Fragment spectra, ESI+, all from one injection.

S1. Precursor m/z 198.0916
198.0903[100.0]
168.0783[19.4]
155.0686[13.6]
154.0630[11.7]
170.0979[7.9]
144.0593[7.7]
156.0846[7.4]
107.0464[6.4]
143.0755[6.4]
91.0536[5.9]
Best ion formula, uncertain: C13H12NO+. Retention time: 3.5 min.

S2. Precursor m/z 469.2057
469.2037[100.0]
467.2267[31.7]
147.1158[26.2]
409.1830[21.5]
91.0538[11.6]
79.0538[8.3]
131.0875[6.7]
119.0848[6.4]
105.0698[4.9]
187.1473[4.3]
By mass alone: 105.0698 C8H9+, 91.0538 C7H7+, 79.0538 C6H7+. Retention time: 3.6 min.

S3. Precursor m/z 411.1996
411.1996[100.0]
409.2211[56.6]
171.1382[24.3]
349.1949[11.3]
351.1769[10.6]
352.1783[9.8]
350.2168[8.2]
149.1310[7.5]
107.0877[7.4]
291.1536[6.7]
The ion is C19H32NaO8+. This scan alone may not settle the call. Retention time: 3.8 min.

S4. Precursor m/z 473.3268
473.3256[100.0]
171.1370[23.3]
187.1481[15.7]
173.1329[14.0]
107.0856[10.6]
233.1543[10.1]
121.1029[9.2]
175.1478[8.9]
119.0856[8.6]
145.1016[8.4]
Fragment formulas: 187.1481 C14H19+, 173.1329 C13H17+, 107.0856 C8H11+. Best ion formula, uncertain: C29H45O5+. Retention time: 3.8 min.

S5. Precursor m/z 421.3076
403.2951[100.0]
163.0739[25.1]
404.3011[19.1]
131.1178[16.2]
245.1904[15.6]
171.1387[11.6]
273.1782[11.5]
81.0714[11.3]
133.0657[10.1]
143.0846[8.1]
Formula candidates: C24H41N2O4+ 0.51. If right, neutral C24H40N2O4, [M+H]+. By mass alone: 131.1178 C6H15N2O+. Retention time: 3.8 min.

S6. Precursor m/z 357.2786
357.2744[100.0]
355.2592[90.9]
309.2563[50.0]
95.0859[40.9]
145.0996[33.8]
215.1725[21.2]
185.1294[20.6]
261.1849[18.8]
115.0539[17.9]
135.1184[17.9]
By mass alone: 115.0539 C9H7+, 95.0859 C7H11+. Retention time: 3.8 min.

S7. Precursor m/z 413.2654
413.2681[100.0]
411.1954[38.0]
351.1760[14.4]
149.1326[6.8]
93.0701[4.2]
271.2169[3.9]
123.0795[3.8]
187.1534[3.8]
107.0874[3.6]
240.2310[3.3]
Best ion formula, uncertain: C24H38NaO4+. This scan alone may not settle the call. Retention time: 3.8 min.

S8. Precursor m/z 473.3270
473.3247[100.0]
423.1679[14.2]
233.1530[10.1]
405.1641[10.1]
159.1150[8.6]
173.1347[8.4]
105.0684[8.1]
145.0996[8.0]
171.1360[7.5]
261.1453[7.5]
Best ion formula, uncertain: C29H45O5+. This scan alone may not settle the call. Retention time: 3.8 min.

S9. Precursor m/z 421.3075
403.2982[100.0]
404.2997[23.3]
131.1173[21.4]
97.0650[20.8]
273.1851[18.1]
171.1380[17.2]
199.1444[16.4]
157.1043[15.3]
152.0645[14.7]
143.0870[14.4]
Best ion formula, uncertain: C24H41N2O4+. This scan alone may not settle the call. Retention time: 3.8 min.

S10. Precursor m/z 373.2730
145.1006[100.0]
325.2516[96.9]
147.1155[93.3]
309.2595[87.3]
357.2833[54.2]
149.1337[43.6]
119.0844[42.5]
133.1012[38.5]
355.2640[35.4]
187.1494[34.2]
By mass alone: 133.1012 C10H13+. Retention time: 3.8 min.

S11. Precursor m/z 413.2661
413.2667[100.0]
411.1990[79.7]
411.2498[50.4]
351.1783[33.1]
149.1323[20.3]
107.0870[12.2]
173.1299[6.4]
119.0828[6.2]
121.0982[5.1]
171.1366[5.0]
Best ion formula, uncertain: C24H38NaO4+. Retention time: 3.8 min.

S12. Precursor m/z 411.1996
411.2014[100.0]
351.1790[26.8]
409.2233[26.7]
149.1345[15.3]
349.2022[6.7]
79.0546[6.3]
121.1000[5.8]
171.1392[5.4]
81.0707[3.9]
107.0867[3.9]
Peaks explained: 351.1790 C17H28NaO6+, 79.0546 C6H7+. Likely formula C19H32O8 ([M+Na]+, ion C19H32NaO8+). Retention time: 3.9 min.

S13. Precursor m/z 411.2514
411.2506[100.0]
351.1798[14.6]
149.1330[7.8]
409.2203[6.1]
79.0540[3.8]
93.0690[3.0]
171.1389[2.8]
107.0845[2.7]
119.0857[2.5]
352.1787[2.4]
Best ion formula, uncertain: C24H36NaO4+. This scan alone may not settle the call. Retention time: 3.9 min.

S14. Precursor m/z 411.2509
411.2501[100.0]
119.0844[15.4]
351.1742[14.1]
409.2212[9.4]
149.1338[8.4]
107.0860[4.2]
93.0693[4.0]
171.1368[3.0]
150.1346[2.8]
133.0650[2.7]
Best ion formula, uncertain: C24H36NaO4+. This scan alone may not settle the call. Retention time: 3.9 min.

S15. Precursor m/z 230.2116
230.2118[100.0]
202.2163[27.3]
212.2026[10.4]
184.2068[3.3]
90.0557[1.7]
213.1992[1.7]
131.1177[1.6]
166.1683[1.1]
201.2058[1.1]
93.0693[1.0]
Likely formula C13H27NO2 ([M+H]+, ion C13H28NO2+). This scan alone may not settle the call. Retention time: 3.9 min.

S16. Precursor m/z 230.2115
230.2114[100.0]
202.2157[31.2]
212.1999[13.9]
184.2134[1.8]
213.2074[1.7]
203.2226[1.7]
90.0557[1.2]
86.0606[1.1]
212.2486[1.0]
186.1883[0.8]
The ion is C13H28NO2+. This scan alone may not settle the call. Retention time: 3.9 min.

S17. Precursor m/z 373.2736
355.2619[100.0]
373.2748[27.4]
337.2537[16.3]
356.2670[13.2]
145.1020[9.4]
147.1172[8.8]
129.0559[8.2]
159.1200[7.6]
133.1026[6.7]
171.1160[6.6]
Peaks explained: 337.2537 C24H33O+, 145.1020 C11H13+. Likely formula C24H36O3 ([M+H]+, ion C24H37O3+). Retention time: 4.0 min.

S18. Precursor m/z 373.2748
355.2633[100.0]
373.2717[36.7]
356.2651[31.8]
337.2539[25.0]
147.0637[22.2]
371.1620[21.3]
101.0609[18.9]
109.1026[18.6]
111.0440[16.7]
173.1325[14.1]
Main product ions: 355.2633 C24H35O2+, 337.2539 C24H33O+, 173.1325 C13H17+, 111.0440 C6H7O2+. The ion is C24H37O3+. Retention time: 4.0 min.

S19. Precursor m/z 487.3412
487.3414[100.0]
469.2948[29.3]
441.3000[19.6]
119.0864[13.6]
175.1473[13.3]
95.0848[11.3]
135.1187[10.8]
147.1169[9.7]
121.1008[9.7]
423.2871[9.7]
Peaks explained: 441.3000 C28H41O4+, 175.1473 C13H19+, 119.0864 C9H11+, 95.0848 C7H11+. Best ion formula, uncertain: C30H47O5+. Retention time: 4.0 min.

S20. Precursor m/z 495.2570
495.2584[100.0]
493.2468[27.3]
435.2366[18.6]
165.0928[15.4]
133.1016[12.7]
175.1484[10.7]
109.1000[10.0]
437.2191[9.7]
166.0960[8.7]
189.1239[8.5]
Best ion formula, uncertain: C24H40NaO9+. This scan alone may not settle the call. Retention time: 4.0 min.

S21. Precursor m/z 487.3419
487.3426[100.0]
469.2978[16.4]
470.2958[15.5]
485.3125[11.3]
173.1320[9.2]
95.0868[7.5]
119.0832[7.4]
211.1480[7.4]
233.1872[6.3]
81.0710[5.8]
Peaks explained: 211.1480 C16H19+, 173.1320 C13H17+. The ion is C30H47O5+. Retention time: 4.0 min.

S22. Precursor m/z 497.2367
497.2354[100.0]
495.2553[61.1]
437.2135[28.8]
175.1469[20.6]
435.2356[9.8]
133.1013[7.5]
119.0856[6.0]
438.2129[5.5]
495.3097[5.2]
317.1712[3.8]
Best ion formula, uncertain: C23H38NaO10+. Another ion of the same compound would help confirm this. Retention time: 4.0 min.

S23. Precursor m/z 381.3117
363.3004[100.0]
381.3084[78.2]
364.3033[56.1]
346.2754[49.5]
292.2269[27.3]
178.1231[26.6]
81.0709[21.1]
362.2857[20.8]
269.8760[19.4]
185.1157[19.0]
Precursor loses H2O to 363.3004, H2O + NH3 to 346.2754. Retention time: 4.0 min.

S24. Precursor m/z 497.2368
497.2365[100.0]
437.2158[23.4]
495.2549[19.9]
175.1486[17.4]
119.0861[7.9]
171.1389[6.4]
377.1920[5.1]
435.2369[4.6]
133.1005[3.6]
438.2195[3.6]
Peaks explained: 437.2158 C21H34NaO8+, 435.2369 C22H36NaO7+, 175.1486 C13H19+, 171.1389 C10H19O2+, 133.1005 C10H13+, 119.0861 C9H11+. Best ion formula, uncertain: C23H38NaO10+. Retention time: 4.0 min.

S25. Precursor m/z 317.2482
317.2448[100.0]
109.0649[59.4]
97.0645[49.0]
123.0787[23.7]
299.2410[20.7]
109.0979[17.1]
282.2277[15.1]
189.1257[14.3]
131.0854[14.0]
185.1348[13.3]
By mass alone: 131.0854 C10H11+, 109.0649 C7H9O+, 97.0645 C6H9O+. Retention time: 4.0 min.

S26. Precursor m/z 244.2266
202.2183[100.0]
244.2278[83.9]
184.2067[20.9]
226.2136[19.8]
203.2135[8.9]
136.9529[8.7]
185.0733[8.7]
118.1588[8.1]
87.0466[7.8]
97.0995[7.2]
The ion is C14H30NO2+. This scan alone may not settle the call. Retention time: 4.0 min.

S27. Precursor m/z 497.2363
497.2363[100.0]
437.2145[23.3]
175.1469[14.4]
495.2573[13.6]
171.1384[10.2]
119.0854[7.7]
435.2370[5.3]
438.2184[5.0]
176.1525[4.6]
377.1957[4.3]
Fragment formulas: 437.2145 C21H34NaO8+, 435.2370 C22H36NaO7+, 377.1957 C21H29O6+, 171.1384 C10H19O2+, 119.0854 C9H11+. Best ion formula, uncertain: C23H38NaO10+. Retention time: 4.0 min.

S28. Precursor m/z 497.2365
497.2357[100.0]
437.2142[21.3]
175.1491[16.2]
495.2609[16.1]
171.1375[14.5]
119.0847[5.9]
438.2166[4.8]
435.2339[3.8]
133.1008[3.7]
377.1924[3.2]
Peaks explained: 437.2142 C21H34NaO8+, 175.1491 C13H19+, 171.1375 C10H19O2+, 119.0847 C9H11+. Best ion formula, uncertain: C23H38NaO10+. Retention time: 4.0 min.

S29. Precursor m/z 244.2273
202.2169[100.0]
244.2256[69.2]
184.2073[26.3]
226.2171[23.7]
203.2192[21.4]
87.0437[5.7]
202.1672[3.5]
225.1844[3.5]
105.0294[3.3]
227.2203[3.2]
Formula candidates: C14H30NO2+ 0.92. If right, neutral C14H29NO2, [M+H]+. If C14H30NO2+: peaks explained: 226.2171 C14H28NO+, 202.2169 C12H28NO+. Precursor loses H2O to 226.2171, C2H2O to 202.2169, C2H4O2 to 184.2073. Retention time: 4.0 min.

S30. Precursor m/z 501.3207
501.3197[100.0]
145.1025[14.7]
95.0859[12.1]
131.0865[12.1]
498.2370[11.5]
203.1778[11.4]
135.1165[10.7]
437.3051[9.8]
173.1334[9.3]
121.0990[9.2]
Peaks explained: 131.0865 C10H11+, 95.0859 C7H11+. The ion is C30H45O6+. Retention time: 4.1 min.

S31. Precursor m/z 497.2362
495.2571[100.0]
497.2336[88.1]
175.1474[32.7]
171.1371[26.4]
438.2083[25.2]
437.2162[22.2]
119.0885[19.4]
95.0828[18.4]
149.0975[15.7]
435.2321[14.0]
Best ion formula, uncertain: C23H38NaO10+. This scan alone may not settle the call. Retention time: 4.1 min.

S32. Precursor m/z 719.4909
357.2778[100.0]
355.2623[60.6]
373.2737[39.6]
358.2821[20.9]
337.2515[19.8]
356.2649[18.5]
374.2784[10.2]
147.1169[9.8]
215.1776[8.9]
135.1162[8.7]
By mass alone: 147.1169 C11H15+. Retention time: 4.1 min.

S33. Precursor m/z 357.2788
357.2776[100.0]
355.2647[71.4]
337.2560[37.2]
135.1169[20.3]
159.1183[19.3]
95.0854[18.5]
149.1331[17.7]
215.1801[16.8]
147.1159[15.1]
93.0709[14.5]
The ion is C24H37O2+. Retention time: 4.1 min.

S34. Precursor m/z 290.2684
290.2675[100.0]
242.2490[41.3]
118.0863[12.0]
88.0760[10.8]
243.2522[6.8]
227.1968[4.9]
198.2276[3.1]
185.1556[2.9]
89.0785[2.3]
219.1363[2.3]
The ion is C16H36NO3+. This scan alone may not settle the call. Retention time: 4.1 min.
Structure candidates for C16H36NO3 [M]+, most likely first: dodecyl-hydroxy-bis(2-hydroxyethyl)azanium, CCCCCCCCCCCC[N+](O)(CCO)CCO: 0.30; none of these: 0.70

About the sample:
Organism or sample type: Homo sapiens
Instrument: maXis
Extract: 90% ethanol
Material: feces (swab extract)
Project: AMG 500 09202016
MassIVE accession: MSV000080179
